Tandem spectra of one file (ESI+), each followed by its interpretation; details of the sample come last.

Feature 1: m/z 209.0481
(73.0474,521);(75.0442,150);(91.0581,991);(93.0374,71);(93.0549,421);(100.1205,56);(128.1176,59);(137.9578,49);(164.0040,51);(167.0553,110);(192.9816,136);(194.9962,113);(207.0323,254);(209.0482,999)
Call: Likely metal adduct ion. RT = 17.3 min

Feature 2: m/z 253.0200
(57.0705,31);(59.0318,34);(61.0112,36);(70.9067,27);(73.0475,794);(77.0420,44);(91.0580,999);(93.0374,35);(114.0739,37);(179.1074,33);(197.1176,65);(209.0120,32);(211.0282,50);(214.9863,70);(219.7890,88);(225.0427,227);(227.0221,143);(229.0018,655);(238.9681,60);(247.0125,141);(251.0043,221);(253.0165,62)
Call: Reads as iron adduct ion (FeC7H17O4S+). RT = 17.3 min

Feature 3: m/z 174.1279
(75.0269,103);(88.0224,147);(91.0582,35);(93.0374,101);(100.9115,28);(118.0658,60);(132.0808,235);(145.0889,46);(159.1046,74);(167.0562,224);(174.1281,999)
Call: [M+H]+ of C12H15N; best candidate, uncertain: 2,2,4-Trimethyl-1,2-dihydroquinoline, CC1=CC(C)(C)Nc2ccccc21. RT = 17.1 min

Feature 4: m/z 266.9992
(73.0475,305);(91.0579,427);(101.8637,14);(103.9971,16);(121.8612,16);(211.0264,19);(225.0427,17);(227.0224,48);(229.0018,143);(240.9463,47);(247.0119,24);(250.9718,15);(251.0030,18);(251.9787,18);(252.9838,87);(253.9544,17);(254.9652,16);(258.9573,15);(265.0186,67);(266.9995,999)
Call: Likely metal adduct ion. RT = 17.1 min

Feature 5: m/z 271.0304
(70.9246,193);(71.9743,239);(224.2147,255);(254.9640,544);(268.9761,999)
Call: Likely inorganic or metal-containing ion. RT = 17.2 min

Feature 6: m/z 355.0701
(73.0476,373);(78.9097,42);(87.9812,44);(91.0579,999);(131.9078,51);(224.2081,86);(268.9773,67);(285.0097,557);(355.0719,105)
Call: Likely siloxane background ion. RT = 17.1 min

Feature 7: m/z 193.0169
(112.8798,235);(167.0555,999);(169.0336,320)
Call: Likely siloxane background ion. RT = 17.2 min

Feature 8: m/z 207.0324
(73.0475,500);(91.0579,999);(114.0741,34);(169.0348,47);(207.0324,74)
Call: Likely metal adduct ion. RT = 17.1 min

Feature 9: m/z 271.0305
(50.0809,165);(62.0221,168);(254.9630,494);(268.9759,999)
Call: Likely inorganic or metal-containing ion. RT = 17.0 min

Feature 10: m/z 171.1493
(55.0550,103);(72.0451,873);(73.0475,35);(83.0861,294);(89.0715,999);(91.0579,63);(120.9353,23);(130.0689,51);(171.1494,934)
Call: Ion C9H19N2O+, likely [M+H]+ of C9H18N2O; structure open. RT = 17.1 min.
Peak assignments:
- 55.0550 = C4H7+
- 72.0451 = C3H6NO+
- 83.0861 = C6H11+
- 89.0715 = C3H9N2O+
- 171.1494 = C9H19N2O+ precursor
Structure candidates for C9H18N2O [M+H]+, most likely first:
- 3-Cyclohexyl-1,1-dimethylurea, CN(C)C(=O)NC1CCCCC1: 14%
- none of these: 86%

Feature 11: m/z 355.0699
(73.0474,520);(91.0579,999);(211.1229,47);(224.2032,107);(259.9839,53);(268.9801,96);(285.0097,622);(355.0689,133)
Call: Likely siloxane background ion. RT = 17.3 min

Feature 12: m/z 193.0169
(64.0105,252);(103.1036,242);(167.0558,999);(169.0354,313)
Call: Likely siloxane background ion. This scan alone may not settle the call. RT = 17.0 min

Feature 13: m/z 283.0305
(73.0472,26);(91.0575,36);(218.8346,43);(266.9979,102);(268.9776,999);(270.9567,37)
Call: Likely inorganic or metal-containing ion. RT = 17.2 min

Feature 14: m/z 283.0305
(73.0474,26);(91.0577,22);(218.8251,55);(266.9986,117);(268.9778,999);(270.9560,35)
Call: Likely inorganic or metal-containing ion. RT = 17.3 min

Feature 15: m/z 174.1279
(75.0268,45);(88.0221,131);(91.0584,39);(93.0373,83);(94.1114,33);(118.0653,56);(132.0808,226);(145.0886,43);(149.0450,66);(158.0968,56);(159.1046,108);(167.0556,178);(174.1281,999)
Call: [M+H]+ of C12H15N; best candidate, uncertain: 2,2,4-Trimethyl-1,2-dihydroquinoline, CC1=CC(C)(C)Nc2ccccc21. RT = 17.3 min

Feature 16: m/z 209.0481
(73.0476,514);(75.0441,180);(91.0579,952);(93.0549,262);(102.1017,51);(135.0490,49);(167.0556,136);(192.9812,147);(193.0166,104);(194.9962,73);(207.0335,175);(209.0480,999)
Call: Likely metal adduct ion. RT = 17.1 min

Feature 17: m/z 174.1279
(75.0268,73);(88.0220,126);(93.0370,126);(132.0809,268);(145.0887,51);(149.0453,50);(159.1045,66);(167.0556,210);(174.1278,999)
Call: [M+H]+ of C12H15N; best candidate, uncertain: 2,2,4-Trimethyl-1,2-dihydroquinoline, CC1=CC(C)(C)Nc2ccccc21. RT = 17.2 min

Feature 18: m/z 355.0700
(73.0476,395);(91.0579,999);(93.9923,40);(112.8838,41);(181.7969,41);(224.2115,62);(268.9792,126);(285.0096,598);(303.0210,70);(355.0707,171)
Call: Likely siloxane background ion. RT = 17.2 min

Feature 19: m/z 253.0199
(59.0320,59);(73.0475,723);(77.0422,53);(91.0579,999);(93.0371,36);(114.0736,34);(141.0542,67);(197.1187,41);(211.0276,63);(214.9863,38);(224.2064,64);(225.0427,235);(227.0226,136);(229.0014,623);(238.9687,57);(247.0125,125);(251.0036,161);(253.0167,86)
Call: Reads as iron adduct ion (FeC7H17O4S+). RT = 17.1 min

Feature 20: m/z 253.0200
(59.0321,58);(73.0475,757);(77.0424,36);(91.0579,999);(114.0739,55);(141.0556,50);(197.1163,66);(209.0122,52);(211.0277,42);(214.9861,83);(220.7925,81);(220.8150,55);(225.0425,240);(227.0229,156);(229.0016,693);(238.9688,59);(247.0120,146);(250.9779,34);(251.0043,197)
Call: Reads as iron adduct ion (FeC7H17O4S+). RT = 17.0 min

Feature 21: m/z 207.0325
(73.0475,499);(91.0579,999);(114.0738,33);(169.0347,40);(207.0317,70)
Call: Likely metal adduct ion. RT = 17.2 min

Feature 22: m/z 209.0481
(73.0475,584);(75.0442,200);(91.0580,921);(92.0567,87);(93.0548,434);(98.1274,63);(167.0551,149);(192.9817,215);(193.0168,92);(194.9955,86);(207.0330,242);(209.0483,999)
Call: Likely metal adduct ion. RT = 17.2 min

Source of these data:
Instrument: Q Exactive HF
Run type: pooled QC
Title: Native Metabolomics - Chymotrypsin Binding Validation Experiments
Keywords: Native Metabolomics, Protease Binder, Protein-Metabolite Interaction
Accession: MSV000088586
